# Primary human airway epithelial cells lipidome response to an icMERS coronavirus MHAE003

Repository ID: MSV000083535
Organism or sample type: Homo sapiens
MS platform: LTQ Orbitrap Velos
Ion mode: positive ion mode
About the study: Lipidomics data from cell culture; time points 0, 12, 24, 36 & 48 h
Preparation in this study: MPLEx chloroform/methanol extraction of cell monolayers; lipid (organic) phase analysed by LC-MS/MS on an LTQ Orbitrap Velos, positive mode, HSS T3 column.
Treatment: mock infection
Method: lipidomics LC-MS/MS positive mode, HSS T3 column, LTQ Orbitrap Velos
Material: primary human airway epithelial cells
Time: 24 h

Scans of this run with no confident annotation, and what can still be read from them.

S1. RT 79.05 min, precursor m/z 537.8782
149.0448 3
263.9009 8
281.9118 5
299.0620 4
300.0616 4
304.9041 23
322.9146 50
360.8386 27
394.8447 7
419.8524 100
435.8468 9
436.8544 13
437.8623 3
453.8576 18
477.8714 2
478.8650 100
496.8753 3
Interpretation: Reads as inorganic or metal-containing ion.

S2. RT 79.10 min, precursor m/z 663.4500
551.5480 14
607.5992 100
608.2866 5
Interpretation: Composition C42H64O4P+; not identified further. This scan alone may not settle the call. Some main peaks are unassigned, so the spectrum may be mixed.

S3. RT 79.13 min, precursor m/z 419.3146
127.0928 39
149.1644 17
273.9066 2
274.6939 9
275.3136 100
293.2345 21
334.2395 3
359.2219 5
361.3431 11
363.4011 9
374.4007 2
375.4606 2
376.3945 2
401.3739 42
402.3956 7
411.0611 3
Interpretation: Ion formula probably C26H43O4+. This scan alone may not settle the call. Some main peaks are unassigned, so the spectrum may be mixed.

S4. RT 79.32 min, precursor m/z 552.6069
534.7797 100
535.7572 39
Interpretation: Ion formula probably C37H78NO+.

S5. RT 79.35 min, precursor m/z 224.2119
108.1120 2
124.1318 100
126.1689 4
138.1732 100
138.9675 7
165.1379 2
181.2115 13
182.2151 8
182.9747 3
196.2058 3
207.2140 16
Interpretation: Composition C13H26N3+; not identified further. This scan alone may not settle the call. Some main peaks are unassigned, so the spectrum may be mixed.

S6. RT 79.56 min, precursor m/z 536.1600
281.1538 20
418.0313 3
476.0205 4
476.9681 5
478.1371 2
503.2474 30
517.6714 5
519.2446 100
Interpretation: Reads as siloxane background ion. This scan alone may not settle the call.

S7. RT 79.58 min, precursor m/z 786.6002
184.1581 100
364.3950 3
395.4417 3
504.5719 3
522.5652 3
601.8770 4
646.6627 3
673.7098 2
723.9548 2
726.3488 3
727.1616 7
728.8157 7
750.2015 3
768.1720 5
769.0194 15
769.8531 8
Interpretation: Ion formula probably C44H85NO8P+. This scan alone may not settle the call.

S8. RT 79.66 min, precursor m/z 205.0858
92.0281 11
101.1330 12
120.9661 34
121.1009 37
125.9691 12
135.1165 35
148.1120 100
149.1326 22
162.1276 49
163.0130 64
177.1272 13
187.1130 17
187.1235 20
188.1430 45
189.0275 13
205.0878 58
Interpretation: No formula scored well. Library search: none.
